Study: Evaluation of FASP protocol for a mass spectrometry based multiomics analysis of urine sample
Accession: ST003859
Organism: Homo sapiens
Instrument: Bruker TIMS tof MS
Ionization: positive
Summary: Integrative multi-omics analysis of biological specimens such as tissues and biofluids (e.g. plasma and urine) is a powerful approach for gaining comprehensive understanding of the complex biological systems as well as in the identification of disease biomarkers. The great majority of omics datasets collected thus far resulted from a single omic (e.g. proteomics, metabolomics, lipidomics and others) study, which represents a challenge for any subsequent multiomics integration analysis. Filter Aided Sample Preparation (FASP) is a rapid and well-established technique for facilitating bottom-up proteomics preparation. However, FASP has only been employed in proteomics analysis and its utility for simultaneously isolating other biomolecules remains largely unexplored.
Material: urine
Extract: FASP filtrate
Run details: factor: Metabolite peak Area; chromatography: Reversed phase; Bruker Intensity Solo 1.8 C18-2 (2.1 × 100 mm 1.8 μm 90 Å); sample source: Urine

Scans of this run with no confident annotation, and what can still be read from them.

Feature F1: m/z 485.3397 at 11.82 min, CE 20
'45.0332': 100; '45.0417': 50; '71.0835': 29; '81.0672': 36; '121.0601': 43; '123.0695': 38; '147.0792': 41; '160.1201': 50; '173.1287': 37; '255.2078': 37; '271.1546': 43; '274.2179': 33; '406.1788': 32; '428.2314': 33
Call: Tentative composition C27H49O7+. A better scan would help confirm this. Much of the strong signal is not assigned to this ion.

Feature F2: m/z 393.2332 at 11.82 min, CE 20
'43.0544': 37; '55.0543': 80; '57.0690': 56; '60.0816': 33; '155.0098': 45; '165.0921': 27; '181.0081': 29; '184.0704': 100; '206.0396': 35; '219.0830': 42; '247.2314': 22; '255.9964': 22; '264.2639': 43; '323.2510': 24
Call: Low-mass fragments fit 60.0816 C3H10N+, 57.0690 C4H9+, 55.0543 C4H7+, 43.0544 C3H7+.

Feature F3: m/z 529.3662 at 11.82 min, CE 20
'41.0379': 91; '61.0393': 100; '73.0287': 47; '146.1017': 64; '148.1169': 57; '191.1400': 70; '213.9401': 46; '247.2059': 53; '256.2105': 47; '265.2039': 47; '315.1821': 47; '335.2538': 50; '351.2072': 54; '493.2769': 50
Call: Low-mass fragments fit 73.0287 C3H5O2+, 41.0379 C3H5+.

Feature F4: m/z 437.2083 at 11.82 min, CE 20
'43.0551': 31 (C3H7+); '55.0531': 43 (C4H7+); '57.0678': 52 (C4H9+); '121.1000': 29; '130.9797': 27; '145.0998': 29; '149.0179': 36; '155.0081': 25; '261.1808': 35 (C15H26NaO2+ (C6H8O6 lost)); '310.9832': 27; '319.1906': 29 (C19H27O4+ (C2H7NaO4 lost)); '337.9091': 27; '345.1479': 31 (C14H26NaO8+ (C7H8 lost)); '437.2081': 100 (C21H34NaO8+ (precursor))
Call: Tentative composition C21H34NaO8+. Another ion of the same compound would help confirm this.

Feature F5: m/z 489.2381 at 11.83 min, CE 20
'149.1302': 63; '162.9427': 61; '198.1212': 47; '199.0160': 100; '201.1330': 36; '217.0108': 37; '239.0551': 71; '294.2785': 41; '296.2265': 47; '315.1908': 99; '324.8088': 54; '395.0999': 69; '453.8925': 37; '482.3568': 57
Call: Tentative composition C25H38NaO8+. A better scan would help confirm this. Much of the strong signal is not assigned to this ion.

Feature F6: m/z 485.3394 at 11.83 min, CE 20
'45.0333': 100 (C2H5O+); '89.0596': 84; '91.0527': 38 (C7H7+); '148.1158': 33; '163.1091': 42 (C11H15O+); '164.9165': 49; '165.0919': 70 (C10H13O2+); '173.1137': 38; '197.0984': 36; '247.0535': 38; '255.2064': 67 (C19H27+); '273.2166': 46; '357.1844': 58; '405.2169': 36
Call: Tentative composition C27H49O7+. A better scan would help confirm this.
Chance of each structure for C27H48O7 [M+H]+: 0.24 CCCCCCCCCc1ccc(OCCOCCOCCOCCOCCOCCO)cc1; 0.03 CCCCCCCCCc1ccccc1OCCOCCOCCOCCOCCOCCO; 0.73 none of these

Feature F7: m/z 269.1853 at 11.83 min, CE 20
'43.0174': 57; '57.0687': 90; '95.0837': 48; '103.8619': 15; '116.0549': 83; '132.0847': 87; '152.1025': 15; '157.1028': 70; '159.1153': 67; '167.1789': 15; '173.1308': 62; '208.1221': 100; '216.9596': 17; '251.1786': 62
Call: Low-mass fragments fit 167.1789 C12H23+, 57.0687 C4H9+, 43.0174 C2H3O+.

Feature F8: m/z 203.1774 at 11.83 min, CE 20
'42.9228': 15; '43.0538': 77 (C3H7+ (C12H16 lost)); '55.0533': 85 (C4H7+ (C11H16 lost)); '57.0321': 100; '69.0700': 60 (C5H9+ (C10H14 lost)); '102.1328': 15; '116.0562': 71; '117.0697': 68 (C9H9+ (C6H14 lost)); '122.1024': 63
Call: Tentative composition C15H23+. Possibly formed in the source.

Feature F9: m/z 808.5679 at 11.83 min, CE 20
'124.9983': 10 (C2H6O4P+); '146.9769': 17; '184.0712': 100 (C5H15NO4P+); '282.2762': 5 (C18H36NO+); '441.2353': 8; '568.1526': 5; '624.4875': 8; '625.5062': 10; '627.5114': 6; '746.0471': 9; '747.4815': 6; '749.5076': 6; '806.5563': 9; '808.5728': 6 (C42H83NO11P+ (precursor))
Call: Tentatively CCCCCCCCCCCCCCCC(=O)OCC(COP(=O)([O-])OCC[N+](C)(C)C)OC(=O)CCCCCCCC1OOC(CCCCCCCC)O1 or a related isomer (C42H82NO11P, [M+H]+).
Chance of each structure for C42H82NO11P [M+H]+: 0.68 CCCCCCCCCCCCCCCC(=O)OCC(COP(=O)([O-])OCC[N+](C)(C)C)OC(=O)CCCCCCCC1OOC(CCCCCCCC)O1; 0.32 none of these

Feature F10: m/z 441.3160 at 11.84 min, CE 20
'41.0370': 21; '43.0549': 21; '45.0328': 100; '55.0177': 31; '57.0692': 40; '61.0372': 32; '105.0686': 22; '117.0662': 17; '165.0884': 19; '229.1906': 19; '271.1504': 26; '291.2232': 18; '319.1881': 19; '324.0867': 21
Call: Low-mass fragments fit 57.0692 C4H9+, 55.0177 C3H3O+, 45.0328 C2H5O+, 43.0549 C3H7+, 41.0370 C3H5+.

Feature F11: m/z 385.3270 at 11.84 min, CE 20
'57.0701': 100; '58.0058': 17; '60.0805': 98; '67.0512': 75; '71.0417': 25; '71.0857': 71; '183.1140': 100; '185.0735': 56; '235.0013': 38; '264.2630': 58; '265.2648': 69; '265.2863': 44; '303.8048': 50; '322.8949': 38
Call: Low-mass fragments fit 71.0857 C5H11+, 60.0805 C3H10N+, 57.0701 C4H9+.

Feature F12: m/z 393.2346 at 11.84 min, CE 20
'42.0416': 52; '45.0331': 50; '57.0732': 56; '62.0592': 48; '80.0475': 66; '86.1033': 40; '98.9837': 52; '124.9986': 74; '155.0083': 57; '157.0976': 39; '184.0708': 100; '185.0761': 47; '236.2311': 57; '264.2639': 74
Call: Low-mass fragments fit 62.0592 C2H8NO+, 45.0331 C2H5O+.

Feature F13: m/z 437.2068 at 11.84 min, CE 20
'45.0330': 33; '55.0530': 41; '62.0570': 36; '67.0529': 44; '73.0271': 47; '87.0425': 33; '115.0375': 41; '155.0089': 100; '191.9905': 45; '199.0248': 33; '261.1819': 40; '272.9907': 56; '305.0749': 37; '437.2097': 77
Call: Low-mass fragments fit 87.0425 C4H7O2+, 73.0271 C3H5O2+, 55.0530 C4H7+, 45.0330 C2H5O+.

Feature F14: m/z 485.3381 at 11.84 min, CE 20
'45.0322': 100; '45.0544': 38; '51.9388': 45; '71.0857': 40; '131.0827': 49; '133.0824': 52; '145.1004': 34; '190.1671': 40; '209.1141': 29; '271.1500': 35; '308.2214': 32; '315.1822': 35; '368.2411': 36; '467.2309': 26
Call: Tentative composition C27H49O7+. A better scan would help confirm this. Much of the strong signal is not assigned to this ion.

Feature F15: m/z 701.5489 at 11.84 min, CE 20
'184.0702': 100 (C5H15NO4P+); '185.0717': 10; '255.2030': 11 (C14H27N2O2+); '333.1941': 12; '335.2155': 6; '364.2558': 11; '502.0919': 7; '559.3826': 6 (C29H56N2O6P+ (C10H22 lost)); '603.5201': 8 (C34H72N2O4P+ (C5H6O2 lost)); '614.8054': 5; '615.2187': 8; '641.2281': 5; '699.3593': 7; '701.5413': 14
Call: Tentative composition C39H78N2O6P+.

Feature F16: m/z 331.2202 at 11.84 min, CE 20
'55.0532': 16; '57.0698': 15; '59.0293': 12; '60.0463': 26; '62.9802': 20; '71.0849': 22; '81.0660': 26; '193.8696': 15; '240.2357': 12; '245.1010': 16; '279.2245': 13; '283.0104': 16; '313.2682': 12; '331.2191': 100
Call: Tentative composition C16H31N2O5+. This spectrum alone may not be enough to confirm it.

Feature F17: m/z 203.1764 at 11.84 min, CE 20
'41.0377': 100 (C3H5+ (C12H18 lost)); '44.0491': 65; '53.0393': 35 (C4H5+ (C11H18 lost)); '55.0539': 71 (C4H7+ (C11H16 lost)); '69.0560': 14; '69.0697': 56 (C5H9+ (C10H14 lost)); '71.0595': 87; '81.0703': 56 (C6H9+ (C9H14 lost)); '203.1790': 40 (C15H23+ (precursor))
Call: Tentative composition C15H23+. Possibly formed in the source.

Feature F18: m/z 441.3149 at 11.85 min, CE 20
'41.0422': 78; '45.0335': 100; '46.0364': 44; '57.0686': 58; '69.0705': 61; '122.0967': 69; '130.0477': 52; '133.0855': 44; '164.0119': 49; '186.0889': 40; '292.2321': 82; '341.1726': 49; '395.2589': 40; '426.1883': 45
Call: Low-mass fragments fit 122.0967 C8H12N+, 69.0705 C5H9+, 57.0686 C4H9+, 45.0335 C2H5O+.

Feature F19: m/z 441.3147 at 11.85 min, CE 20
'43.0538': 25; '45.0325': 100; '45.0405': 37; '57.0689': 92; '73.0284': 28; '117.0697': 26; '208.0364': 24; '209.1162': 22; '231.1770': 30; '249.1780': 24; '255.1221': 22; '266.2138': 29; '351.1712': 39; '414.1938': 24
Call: Low-mass fragments fit 73.0284 C3H5O2+, 57.0689 C4H9+, 45.0325 C2H5O+, 43.0538 C3H7+.

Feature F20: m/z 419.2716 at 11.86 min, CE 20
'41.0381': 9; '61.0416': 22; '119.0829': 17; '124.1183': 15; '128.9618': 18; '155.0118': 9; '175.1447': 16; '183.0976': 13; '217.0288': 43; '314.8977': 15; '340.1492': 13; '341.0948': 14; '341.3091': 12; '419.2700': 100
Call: Low-mass fragments fit 41.0381 C3H5+. The spectrum may be mixed.

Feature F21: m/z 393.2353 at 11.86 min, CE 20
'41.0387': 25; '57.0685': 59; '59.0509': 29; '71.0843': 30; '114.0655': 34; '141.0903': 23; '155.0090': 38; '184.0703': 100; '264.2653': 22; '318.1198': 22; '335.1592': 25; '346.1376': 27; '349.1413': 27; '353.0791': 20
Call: Ranked ion formulas (unconfirmed): C21H33N2O5+, score 0.09. Low-mass fragments fit 71.0843 C5H11+, 57.0685 C4H9+, 41.0387 C3H5+.

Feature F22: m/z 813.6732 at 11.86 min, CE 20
'120.0771': 3; '184.0709': 100 (C5H15NO4P+); '184.1014': 2; '185.0720': 6; '207.1710': 2; '207.9978': 2; '264.2652': 2; '628.5248': 2; '629.5328': 2; '794.6116': 2; '795.6602': 2; '811.5953': 3; '811.6563': 4; '813.6737': 16 (C47H94N2O6P+ (precursor))
Call: Likely the lipid SM 42:2;O2 (C47H93N2O6P, [M+H]+).

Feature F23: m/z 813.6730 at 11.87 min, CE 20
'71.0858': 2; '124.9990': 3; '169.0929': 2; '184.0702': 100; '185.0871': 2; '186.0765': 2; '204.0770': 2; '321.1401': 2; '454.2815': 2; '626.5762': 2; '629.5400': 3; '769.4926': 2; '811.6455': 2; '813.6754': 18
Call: The ion is C47H94N2O6P+.

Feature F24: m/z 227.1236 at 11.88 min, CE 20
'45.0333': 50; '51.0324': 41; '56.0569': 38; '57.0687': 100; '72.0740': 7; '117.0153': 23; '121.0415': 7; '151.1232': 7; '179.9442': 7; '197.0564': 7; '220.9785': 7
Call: Low-mass fragments fit 151.1232 C9H15N2+, 57.0687 C4H9+, 45.0333 C2H5O+.

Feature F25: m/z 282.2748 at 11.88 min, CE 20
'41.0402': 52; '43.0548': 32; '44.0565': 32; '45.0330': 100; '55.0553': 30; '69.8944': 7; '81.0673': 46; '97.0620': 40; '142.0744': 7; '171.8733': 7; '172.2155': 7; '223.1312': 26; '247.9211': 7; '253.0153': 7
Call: Low-mass fragments fit 55.0553 C4H7+, 45.0330 C2H5O+, 43.0548 C3H7+, 41.0402 C3H5+.

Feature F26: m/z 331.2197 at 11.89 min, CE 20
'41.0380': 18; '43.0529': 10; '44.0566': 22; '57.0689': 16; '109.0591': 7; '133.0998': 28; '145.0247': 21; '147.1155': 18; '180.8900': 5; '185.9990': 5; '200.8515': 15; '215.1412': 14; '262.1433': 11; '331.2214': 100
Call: Low-mass fragments fit 57.0689 C4H9+, 43.0529 C3H7+, 41.0380 C3H5+.

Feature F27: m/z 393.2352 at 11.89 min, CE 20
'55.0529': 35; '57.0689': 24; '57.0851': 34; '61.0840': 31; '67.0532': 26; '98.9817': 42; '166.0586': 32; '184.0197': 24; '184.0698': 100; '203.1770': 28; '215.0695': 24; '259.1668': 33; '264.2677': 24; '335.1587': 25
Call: Low-mass fragments fit 57.0689 C4H9+, 55.0529 C4H7+.

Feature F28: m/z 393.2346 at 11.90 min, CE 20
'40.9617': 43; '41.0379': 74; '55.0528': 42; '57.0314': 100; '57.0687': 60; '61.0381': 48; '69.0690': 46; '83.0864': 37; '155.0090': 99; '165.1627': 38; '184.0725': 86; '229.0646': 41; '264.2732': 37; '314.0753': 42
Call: Low-mass fragments fit 83.0864 C6H11+, 69.0690 C5H9+, 57.0687 C4H9+, 57.0314 C3H5O+, 55.0528 C4H7+, 41.0379 C3H5+.

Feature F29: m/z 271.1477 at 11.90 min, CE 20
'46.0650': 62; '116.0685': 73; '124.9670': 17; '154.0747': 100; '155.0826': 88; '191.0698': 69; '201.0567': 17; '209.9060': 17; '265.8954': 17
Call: Low-mass fragments fit 116.0685 C5H10NO2+, 46.0650 C2H8N+.
